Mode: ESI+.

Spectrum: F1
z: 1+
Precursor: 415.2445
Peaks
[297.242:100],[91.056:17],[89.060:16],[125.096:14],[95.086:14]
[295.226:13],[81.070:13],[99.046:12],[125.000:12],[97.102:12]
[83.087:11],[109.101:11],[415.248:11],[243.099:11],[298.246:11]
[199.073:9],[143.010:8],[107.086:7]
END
Tentative composition C18H40O8P+. This scan alone may not settle the call. RT = 4.5 min

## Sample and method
Listed for the study as a whole: Homo sapiens, environmental samples
Instrument: Orbitrap (Q-Exactive)
Preparation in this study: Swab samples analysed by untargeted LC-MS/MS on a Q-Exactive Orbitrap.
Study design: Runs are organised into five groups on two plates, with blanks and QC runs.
Sample: material: swab
Accession: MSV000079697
